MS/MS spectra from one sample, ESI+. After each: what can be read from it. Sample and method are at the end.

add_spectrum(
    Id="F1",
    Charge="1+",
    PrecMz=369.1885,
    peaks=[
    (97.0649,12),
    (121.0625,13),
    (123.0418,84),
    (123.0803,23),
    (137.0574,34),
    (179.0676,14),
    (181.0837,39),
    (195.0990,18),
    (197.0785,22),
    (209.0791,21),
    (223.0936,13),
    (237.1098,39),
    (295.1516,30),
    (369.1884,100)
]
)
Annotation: Likely formula C17H30O7 ([M+Na]+, ion C17H30NaO7+). (p = 0.83). Observed at 5.0 min.
Assigned peaks: 97.0649: C6H9O+ | 121.0625: C6H10NaO+ | 181.0837: C8H14NaO3+ | 195.0990: C9H16NaO3+ | 197.0785: C8H14NaO4+ | 209.0791: C9H14NaO4+ | 223.0936: C10H16NaO4+ | 237.1098: C11H18NaO4+ | 295.1516: C14H24NaO5+ (loss of C3H6O2) | 369.1884: precursor

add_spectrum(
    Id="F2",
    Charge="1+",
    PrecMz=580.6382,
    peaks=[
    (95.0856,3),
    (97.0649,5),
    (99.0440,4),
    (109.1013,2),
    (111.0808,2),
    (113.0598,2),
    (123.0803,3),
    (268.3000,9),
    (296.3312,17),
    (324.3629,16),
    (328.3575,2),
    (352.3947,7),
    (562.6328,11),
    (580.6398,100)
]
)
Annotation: Likely formula C39H81NO ([M+H]+, ion C39H82NO+). (p = 0.90). Observed at 6.8 min.
Assigned peaks: 95.0856: C7H11+ | 109.1013: C8H13+ | 268.3000: C18H38N+ | 296.3312: C20H42N+ | 324.3629: C22H46N+ | 328.3575: C21H46NO+ | 352.3947: C24H50N+ | 580.6398: precursor

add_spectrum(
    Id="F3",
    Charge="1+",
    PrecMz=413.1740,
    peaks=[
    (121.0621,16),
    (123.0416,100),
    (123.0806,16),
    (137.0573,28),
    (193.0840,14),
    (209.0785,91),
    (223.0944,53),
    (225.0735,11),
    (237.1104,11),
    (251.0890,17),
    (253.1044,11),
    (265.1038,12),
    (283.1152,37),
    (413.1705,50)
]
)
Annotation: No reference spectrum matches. Formula: undetermined. Observed at 7.6 min.

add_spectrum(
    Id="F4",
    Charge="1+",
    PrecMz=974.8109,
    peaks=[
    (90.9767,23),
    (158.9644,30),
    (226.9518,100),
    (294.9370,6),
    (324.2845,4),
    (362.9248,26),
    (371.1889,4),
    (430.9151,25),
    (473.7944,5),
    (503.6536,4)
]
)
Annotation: Probably not a sample metabolite as such: salt cluster ion, C14H10O24F6Na13+. (p = 0.88). Observed at 7.8 min.

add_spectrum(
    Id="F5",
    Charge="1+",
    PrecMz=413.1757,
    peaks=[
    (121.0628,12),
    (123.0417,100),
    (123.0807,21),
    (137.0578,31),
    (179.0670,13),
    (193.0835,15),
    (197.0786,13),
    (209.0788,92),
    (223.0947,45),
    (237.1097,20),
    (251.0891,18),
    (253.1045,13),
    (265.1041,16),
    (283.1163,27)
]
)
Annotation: Likely formula C18H30O9 ([M+Na]+, ion C18H30NaO9+). (p = 0.82). Observed at 6.1 min.
Assigned peaks: 121.0628: C6H10NaO+ | 193.0835: C9H14NaO3+ | 197.0786: C8H14NaO4+ | 209.0788: C9H14NaO4+ | 223.0947: C10H16NaO4+ | 237.1097: C11H18NaO4+ | 251.0891: C11H16NaO5+ | 253.1045: C11H18NaO5+ | 265.1041: C12H18NaO5+

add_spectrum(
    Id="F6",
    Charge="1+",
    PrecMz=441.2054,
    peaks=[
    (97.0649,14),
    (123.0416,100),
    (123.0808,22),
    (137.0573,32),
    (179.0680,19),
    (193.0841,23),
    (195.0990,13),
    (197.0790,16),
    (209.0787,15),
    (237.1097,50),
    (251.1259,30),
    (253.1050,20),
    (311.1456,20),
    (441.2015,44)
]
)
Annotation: Probably not a sample metabolite as such: magnesium adduct ion, MgC17H34N2O8Na+. (p = 0.56). Observed at 6.5 min.

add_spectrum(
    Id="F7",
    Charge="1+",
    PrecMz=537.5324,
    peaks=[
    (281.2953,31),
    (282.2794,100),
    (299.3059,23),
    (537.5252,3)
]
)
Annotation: [M+H]+ of C34H68N2O2; probably N-[2-(hexadecanoylamino)ethyl]hexadecanamide, CCCCCCCCCCCCCCCC(=O)NCCNC(=O)CCCCCCCCCCCCCCC or a near isomer. (p = 0.73). Observed at 7.3 min.
Chance of each structure for C34H68N2O2 [M+H]+: N-[2-(hexadecanoylamino)ethyl]hexadecanamide, CCCCCCCCCCCCCCCC(=O)NCCNC(=O)CCCCCCCCCCCCCCC 0.73 | 2-hexyl-N-[2-(2-hexyldecanoylamino)ethyl]decanamide, CCCCCCCCC(CCCCCC)C(=O)NCCNC(=O)C(CCCCCC)CCCCCCCC 0.04 | other 0.23
Assigned peaks: 281.2953: C18H37N2+ | 282.2794: C18H36NO+ | 299.3059: C18H39N2O+

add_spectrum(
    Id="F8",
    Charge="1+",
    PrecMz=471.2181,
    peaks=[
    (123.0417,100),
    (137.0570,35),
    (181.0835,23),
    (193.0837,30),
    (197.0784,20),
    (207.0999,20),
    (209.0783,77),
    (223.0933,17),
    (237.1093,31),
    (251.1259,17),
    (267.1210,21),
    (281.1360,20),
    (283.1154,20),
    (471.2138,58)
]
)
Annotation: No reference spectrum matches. Candidate ion formulas, none certain: C21H36NaO10+ (100% of fragment height). Observed at 7.6 min.

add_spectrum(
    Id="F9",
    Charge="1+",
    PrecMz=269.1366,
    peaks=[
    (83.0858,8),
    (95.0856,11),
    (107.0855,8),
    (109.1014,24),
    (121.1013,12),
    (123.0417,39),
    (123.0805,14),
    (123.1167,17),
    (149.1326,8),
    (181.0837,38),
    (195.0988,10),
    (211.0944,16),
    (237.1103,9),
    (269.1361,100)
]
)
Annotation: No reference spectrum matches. Formula: undetermined. Losses from the precursor: CH4O to 237.1103. By mass alone: 149.1326 C11H17+, 123.1167 C9H15+, 121.1013 C9H13+, 109.1014 C8H13+, 107.0855 C8H11+, 95.0856 C7H11+, 83.0858 C6H11+. Observed at 5.4 min.

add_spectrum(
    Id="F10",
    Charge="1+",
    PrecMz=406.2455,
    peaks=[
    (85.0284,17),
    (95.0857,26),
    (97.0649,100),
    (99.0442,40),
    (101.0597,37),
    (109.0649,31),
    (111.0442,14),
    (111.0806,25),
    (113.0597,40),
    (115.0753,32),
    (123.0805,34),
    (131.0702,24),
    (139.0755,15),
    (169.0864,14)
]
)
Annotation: Likely formula C19H32O8 ([M+NH4]+, ion C19H36NO8+). (p = 0.88). Observed at 6.4 min.
Assigned peaks: 85.0284: C4H5O2+ | 95.0857: C7H11+ | 97.0649: C6H9O+ | 99.0442: C5H7O2+ | 101.0597: C5H9O2+ | 109.0649: C7H9O+ | 111.0442: C6H7O2+ | 111.0806: C7H11O+ | 113.0597: C6H9O2+ | 115.0753: C6H11O2+ | 131.0702: C6H11O3+ | 139.0755: C8H11O2+ | 169.0864: C9H13O3+

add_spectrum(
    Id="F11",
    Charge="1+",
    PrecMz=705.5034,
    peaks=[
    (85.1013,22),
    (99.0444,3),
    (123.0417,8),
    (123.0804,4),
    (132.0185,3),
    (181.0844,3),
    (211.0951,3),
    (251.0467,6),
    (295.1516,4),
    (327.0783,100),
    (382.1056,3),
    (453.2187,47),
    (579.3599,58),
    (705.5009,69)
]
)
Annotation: Tentative composition C45H70O4P+. (p = 0.67). Observed at 6.1 min.
Chance of each structure for C45H69O4P [M+H]+: tris(2-nonylphenyl) phosphate, CCCCCCCCCc1ccccc1OP(=O)(Oc1ccccc1CCCCCCCCC)Oc1ccccc1CCCCCCCCC 0.09 | tris[2-(7-methyloctyl)phenyl] phosphate, CC(C)CCCCCCc1ccccc1OP(=O)(Oc1ccccc1CCCCCCC(C)C)Oc1ccccc1CCCCCCC(C)C 0.07 | tris(4-nonylphenyl) phosphate, CCCCCCCCCc1ccc(OP(=O)(Oc2ccc(CCCCCCCCC)cc2)Oc2ccc(CCCCCCCCC)cc2)cc1 0.07 | CCCCCCC(C)(C)c1ccc(OP(=O)(Oc2ccc(C(C)(C)CCCCCC)cc2)Oc2ccc(C(C)(C)CCCCCC)cc2)cc1 (in silico) 0.04 | other 0.73
Assigned peaks: 85.1013: C6H13+ | 251.0467: C12H12O4P+ | 327.0783: C18H16O4P+ | 453.2187: C27H34O4P+ | 579.3599: C36H52O4P+ | 705.5009: precursor

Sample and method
MS platform: Q Exactive
Run type: blank
Title: Bacterial inhibitory zone exp 20190118
Accession: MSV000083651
